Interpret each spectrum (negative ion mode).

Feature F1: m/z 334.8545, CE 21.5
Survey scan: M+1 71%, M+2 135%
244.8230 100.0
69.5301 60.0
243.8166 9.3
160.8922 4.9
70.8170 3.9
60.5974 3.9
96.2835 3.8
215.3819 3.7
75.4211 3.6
Likely inorganic or metal-containing ion. A better scan would help confirm this. (p = 0.78). Retention time: 22.9 min.

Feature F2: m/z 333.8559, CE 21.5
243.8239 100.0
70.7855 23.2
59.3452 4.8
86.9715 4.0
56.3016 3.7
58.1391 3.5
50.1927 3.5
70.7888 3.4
Likely inorganic or metal-containing ion. A better scan would help confirm this. (p = 0.78). Retention time: 22.9 min.

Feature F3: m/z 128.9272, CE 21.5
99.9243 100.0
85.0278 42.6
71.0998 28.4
Likely inorganic or metal-containing ion. A better scan would help confirm this. (p = 0.78) The spectrum may be mixed. Retention time: 22.9 min.

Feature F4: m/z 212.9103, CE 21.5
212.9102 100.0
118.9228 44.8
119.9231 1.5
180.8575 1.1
Likely inorganic or metal-containing ion. (p = 0.80). Retention time: 22.9 min.

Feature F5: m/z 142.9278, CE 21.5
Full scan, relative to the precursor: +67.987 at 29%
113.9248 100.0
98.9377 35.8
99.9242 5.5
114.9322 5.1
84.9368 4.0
Likely inorganic or metal-containing ion. (p = 0.80). Retention time: 22.9 min.

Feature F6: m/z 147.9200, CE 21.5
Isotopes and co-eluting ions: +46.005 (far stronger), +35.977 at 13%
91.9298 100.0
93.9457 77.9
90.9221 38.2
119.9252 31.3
Likely inorganic or metal-containing ion. (p = 0.80). Retention time: 22.9 min.

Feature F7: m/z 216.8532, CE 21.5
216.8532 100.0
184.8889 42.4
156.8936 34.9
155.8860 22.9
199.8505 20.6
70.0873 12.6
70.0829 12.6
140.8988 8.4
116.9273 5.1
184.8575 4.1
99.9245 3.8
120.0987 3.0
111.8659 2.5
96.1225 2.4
Likely inorganic or metal-containing ion. (p = 0.80) The spectrum may be mixed. Retention time: 22.9 min.

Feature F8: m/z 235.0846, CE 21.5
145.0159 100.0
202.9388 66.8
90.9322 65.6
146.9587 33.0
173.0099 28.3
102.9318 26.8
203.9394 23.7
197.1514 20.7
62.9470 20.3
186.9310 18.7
Likely inorganic or metal-containing ion. A better scan would help confirm this. (p = 0.78). Retention time: 22.9 min.

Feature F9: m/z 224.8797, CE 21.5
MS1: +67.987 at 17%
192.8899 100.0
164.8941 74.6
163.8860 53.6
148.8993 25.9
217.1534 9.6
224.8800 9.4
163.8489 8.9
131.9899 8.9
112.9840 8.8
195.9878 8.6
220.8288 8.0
Likely inorganic or metal-containing ion. (p = 0.80). Retention time: 22.9 min.

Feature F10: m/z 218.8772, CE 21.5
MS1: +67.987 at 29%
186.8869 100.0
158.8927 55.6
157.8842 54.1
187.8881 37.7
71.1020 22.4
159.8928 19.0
Likely inorganic or metal-containing ion. (p = 0.80). Retention time: 22.9 min.

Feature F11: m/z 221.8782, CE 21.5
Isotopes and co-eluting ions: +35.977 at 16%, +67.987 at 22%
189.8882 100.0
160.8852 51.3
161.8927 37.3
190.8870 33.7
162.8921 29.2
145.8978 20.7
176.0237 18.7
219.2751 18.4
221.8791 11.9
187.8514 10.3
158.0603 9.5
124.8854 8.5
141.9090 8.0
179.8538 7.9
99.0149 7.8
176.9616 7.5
Likely inorganic or metal-containing ion. (p = 0.80). Retention time: 22.9 min.

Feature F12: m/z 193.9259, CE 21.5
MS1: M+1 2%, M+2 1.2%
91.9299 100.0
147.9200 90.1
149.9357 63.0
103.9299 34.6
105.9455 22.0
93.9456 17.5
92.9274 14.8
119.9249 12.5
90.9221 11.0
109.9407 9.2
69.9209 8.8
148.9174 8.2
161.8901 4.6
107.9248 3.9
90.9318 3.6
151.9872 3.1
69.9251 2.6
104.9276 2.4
Likely inorganic or metal-containing ion. (p = 0.80). Retention time: 22.9 min.

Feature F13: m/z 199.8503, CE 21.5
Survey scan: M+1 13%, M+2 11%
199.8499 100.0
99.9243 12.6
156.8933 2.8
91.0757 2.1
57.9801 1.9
Likely inorganic or metal-containing ion. (p = 0.65). Retention time: 22.9 min.

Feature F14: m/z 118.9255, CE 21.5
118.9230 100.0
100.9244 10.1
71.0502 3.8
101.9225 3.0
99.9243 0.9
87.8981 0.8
Likely inorganic or metal-containing ion. (p = 0.65) The spectrum may be mixed. Retention time: 22.9 min.

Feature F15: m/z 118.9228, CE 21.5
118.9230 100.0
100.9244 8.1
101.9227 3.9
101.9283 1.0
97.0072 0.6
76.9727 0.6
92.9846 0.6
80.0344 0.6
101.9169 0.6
Likely inorganic or metal-containing ion. (p = 0.80). Retention time: 23.0 min.

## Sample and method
Species: Solanum lycopersicum
Acquired on: Thermo Q Exactive Plus Orbitrap
This injection: strain: Moneymaker; method: C30 reversed phase, negative mode; extract: isopropanol/chloroform/methanol lipid extraction; material: roots; treatment: control (no waterlogging); chromatography: Reversed phase; Thermo Accucore C30 (150 x 2.1mm,2.6um)
Study: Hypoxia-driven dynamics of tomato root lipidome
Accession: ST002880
